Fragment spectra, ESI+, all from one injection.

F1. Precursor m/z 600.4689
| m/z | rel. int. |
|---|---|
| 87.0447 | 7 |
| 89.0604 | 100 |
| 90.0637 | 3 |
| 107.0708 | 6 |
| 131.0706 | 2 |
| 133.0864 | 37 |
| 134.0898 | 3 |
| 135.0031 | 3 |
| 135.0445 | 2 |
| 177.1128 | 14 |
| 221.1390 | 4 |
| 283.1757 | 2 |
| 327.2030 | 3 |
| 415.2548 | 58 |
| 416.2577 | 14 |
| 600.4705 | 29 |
Likely Polidocanol, CCCCCCCCCCCCOCCOCCOCCOCCOCCOCCOCCOCCOCCO or a close isomer (C30H62O10, [M+NH4]+). Class: Organooxygen compounds. Confidence 0.72. Eluted at 24.0 min.
Possible structures for C30H62O10 [M+NH4]+ (probability): 0.72 Polidocanol, CCCCCCCCCCCCOCCOCCOCCOCCOCCOCCOCCOCCOCCO; 0.28 something else

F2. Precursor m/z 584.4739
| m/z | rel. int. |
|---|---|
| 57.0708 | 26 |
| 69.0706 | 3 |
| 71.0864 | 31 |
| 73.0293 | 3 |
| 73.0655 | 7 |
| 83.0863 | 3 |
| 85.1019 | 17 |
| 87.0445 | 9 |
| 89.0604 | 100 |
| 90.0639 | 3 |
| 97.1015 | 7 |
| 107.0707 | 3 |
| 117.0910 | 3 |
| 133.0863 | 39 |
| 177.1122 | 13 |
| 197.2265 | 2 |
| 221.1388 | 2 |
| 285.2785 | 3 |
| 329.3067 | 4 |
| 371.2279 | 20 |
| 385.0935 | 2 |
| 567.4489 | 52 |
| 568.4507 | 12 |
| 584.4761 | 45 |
[M+NH4]+ of C30H62O9; a weak lead is CCCCCCCCCCCCCCOCCOCCOCCOCCOCCOCCOCCOCCO or something close to it. Class: Organooxygen compounds. Confidence 0.61. Eluted at 24.1 min.
Possible structures for C30H62O9 [M+NH4]+ (probability): 0.61 CCCCCCCCCCCCCCOCCOCCOCCOCCOCCOCCOCCOCCO; 0.39 something else

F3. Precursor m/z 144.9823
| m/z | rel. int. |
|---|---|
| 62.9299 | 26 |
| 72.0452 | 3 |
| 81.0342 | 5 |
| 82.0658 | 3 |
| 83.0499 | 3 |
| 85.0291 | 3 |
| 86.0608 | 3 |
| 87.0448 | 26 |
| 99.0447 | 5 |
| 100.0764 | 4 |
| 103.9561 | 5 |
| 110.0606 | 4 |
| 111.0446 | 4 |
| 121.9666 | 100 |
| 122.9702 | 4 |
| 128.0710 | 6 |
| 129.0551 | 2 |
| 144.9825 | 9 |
Reads as inorganic or metal-containing ion. Confidence 0.80. Eluted at 24.1 min.

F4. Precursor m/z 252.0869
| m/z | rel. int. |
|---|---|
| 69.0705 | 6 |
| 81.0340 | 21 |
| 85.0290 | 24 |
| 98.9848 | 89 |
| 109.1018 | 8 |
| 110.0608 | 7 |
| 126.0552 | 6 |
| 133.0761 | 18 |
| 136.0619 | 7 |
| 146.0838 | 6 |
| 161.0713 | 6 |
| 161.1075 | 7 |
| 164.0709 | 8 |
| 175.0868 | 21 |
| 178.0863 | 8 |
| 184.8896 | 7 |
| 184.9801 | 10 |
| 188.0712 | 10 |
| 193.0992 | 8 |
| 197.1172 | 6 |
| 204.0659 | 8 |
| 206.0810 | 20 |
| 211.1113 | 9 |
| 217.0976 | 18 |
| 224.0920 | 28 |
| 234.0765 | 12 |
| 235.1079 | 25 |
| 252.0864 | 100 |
Ion formula probably C12H14NO5+. This spectrum alone may not be enough to confirm it. Eluted at 24.1 min.

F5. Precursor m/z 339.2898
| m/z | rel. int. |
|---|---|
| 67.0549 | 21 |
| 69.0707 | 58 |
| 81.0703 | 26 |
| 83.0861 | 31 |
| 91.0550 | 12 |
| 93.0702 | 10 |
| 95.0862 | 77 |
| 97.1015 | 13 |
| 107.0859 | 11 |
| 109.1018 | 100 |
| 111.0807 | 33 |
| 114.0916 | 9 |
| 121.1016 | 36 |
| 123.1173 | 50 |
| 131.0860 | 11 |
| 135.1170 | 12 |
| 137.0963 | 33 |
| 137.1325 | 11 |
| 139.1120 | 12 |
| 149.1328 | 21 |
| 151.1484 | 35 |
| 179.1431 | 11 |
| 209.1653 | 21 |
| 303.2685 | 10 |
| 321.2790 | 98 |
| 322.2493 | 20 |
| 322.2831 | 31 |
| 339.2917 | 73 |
Ion C21H39O3+, likely [M+H]+ of C21H38O3; structure open. Confidence 0.74. Eluted at 24.2 min.

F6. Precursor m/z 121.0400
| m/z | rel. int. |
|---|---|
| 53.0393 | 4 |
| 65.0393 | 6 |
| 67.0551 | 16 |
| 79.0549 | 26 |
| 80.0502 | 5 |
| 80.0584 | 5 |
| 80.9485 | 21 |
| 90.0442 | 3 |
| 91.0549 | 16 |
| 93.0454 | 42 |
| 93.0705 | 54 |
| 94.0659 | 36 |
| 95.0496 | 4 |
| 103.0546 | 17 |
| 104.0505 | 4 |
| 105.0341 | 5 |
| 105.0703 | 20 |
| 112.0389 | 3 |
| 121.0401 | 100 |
Ion formula probably C6H5N2O+. This spectrum alone may not be enough to confirm it. Eluted at 24.2 min.

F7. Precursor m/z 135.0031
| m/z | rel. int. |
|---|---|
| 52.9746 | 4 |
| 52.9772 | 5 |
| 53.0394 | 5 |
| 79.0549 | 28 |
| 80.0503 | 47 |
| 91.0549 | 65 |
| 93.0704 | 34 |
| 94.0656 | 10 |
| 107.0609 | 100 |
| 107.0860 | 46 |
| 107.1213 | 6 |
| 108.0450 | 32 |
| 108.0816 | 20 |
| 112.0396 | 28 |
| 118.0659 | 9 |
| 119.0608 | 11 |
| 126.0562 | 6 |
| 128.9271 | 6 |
Unknown. Eluted at 24.3 min.

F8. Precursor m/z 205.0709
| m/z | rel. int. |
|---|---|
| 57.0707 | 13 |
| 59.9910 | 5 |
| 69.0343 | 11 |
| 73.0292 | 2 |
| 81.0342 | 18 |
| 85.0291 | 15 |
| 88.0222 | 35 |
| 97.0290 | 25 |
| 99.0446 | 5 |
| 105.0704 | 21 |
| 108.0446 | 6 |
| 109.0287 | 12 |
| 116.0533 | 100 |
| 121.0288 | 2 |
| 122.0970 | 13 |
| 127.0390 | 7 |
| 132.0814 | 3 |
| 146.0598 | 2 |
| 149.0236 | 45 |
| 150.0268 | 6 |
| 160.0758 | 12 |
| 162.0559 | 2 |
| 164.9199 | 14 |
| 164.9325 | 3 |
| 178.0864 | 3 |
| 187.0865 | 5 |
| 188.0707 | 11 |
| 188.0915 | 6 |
Ion formula C8H13O6+; adduct and structure open. Eluted at 24.4 min.

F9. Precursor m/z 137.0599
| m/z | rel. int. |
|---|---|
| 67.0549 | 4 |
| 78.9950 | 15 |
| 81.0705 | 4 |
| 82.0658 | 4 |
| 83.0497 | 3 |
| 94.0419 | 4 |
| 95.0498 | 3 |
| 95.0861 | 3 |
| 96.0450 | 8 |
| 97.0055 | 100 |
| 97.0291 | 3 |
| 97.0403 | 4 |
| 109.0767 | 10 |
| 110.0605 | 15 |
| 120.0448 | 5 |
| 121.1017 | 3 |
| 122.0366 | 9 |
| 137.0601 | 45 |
Ion formula C8H9O2+; adduct and structure open. Much of the strong signal is not assigned to this ion. Eluted at 24.5 min.

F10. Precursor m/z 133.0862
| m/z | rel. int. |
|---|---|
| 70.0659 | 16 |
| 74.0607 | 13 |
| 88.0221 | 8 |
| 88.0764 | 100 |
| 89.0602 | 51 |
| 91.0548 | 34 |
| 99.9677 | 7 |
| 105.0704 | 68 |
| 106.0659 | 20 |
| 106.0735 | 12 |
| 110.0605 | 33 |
By mass alone: 89.0602 C4H9O2+, 88.0764 C4H10NO+, 70.0659 C4H8N+. Possible markers: 89.0602 (polyethylene glycol unit), 70.0659 (proline immonium). Eluted at 24.5 min.

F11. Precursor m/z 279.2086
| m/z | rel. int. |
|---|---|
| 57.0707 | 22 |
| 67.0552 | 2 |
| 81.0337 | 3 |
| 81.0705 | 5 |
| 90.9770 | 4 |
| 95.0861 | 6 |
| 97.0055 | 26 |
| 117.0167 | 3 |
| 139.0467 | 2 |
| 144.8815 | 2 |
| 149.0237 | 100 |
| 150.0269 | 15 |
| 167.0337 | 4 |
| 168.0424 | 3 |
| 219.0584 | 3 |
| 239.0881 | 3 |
Ion formula probably C14H32O3P+. Eluted at 24.5 min.

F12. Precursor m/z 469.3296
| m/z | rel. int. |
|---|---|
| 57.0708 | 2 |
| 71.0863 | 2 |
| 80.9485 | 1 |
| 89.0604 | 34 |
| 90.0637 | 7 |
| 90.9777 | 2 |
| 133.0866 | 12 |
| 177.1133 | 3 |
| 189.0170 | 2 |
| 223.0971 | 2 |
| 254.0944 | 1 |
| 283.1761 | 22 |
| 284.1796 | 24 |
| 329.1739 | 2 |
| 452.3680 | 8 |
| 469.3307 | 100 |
Ion formula probably C28H46NaO4+. This spectrum alone may not be enough to confirm it. Eluted at 24.6 min.

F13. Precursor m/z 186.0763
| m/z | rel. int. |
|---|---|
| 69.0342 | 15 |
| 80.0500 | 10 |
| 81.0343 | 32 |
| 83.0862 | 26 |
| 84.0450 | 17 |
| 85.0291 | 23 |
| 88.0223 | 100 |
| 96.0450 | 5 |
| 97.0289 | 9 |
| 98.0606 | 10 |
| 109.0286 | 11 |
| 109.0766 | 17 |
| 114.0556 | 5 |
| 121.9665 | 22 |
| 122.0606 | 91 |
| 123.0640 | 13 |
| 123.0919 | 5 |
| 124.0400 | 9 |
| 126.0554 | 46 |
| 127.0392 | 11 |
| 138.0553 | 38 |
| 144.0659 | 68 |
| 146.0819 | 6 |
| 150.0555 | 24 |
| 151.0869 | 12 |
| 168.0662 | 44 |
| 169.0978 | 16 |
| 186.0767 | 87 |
Ion formula C8H12NO4+; adduct and structure open. Confidence 1.00. Eluted at 24.7 min.
Possible structures (probability): 0.21 N-Acetyl-D-Mannosamine, CC(=O)NC(C=O)C(O)C(O)C(O)CO as [M+H-2H2O]+; 0.06 2-Acetamidoglucal, CC(=O)NC1=COC(CO)C(O)C1O as [M+H-H2O]+; 0.04 CC(=O)NC1C2OCC(O2)C(O)C1O as [M+H-H2O]+; 0.69 something else

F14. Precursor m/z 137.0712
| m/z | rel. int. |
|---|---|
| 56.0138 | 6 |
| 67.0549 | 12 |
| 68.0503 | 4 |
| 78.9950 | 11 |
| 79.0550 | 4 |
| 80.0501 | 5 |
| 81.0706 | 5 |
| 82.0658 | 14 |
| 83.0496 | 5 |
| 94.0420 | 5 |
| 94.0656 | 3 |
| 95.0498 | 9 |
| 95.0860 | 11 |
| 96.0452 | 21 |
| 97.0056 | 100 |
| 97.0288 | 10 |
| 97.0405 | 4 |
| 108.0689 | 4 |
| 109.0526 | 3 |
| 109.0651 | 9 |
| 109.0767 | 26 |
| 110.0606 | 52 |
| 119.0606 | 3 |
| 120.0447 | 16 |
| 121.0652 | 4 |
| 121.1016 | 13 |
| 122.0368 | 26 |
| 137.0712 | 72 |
Ion formula C7H9N2O+; adduct and structure open. Eluted at 24.7 min.

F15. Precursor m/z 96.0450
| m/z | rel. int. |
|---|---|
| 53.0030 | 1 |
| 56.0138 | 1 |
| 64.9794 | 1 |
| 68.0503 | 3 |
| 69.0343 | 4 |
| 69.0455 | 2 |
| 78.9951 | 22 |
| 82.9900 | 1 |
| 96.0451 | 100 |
Neutral losses: HCN to 69.0343, CO to 68.0503. Eluted at 24.8 min.

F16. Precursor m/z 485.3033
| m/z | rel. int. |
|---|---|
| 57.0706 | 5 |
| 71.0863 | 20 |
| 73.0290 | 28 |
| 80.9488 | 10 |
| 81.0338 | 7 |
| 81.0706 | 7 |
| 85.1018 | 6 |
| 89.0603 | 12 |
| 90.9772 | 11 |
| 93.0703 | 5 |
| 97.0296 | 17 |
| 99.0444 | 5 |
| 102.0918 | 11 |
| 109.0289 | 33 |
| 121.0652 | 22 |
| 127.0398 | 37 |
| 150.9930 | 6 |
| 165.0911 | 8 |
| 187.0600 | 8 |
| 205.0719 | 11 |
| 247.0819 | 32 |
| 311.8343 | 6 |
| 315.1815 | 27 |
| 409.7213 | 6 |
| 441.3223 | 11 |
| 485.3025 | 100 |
By mass alone: 127.0398 C6H7O3+, 109.0289 C6H5O2+, 73.0290 C3H5O2+. Eluted at 24.8 min.

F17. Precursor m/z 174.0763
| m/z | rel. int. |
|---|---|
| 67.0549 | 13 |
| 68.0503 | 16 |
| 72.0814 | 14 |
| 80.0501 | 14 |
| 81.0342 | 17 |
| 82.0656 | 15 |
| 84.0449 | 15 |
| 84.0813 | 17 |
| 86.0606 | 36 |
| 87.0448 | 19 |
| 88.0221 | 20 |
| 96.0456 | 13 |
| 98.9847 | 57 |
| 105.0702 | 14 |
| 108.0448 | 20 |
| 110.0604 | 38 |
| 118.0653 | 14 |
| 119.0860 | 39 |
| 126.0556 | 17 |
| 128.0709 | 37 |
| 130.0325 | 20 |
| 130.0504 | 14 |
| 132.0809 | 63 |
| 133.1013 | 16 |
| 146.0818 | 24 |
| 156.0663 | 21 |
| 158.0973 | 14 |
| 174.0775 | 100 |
Ion formula probably C7H12NO4+. Confidence 0.82. Eluted at 24.8 min.

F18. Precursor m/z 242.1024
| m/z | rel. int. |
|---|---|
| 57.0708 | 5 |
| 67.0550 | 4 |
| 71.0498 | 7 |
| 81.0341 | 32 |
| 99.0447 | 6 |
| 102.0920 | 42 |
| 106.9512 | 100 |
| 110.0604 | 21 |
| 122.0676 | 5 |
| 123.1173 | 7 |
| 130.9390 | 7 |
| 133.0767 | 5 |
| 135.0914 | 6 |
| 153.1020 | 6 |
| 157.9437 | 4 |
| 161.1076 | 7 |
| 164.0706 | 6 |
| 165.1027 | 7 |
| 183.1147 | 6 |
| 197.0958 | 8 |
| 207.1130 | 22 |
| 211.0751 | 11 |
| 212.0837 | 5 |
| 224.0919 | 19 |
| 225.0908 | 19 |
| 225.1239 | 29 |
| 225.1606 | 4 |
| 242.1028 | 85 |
Neutral losses: H2O to 224.0919, C5H8O4 to 110.0604. By mass alone: 110.0604 C6H8NO+, 102.0920 C5H12NO+, 81.0341 C5H5O+. Eluted at 24.8 min.

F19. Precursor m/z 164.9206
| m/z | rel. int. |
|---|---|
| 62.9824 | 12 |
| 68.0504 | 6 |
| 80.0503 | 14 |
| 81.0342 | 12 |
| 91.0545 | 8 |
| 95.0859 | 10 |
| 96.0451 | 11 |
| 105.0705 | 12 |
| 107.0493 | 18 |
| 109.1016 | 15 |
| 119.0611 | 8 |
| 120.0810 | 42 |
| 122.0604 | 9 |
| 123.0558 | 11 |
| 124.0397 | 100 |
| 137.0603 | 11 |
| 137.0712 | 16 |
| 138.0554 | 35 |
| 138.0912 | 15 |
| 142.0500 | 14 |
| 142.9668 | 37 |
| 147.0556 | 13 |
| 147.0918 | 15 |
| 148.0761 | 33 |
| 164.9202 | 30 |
Not annotated. Eluted at 24.8 min.

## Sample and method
Organism: Cyrtopodium glutiniferum
MS platform: Q Exactive Plus
Preparation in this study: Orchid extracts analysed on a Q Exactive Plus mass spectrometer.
Study design: Extracts of the orchid Cyrtopodium glutiniferum from the Brazilian Atlantic Forest were profiled by LC-MS for bioprospecting of potentially therapeutic compounds. Runs come from two sample groups, each with three samples injected in triplicate.
Dataset: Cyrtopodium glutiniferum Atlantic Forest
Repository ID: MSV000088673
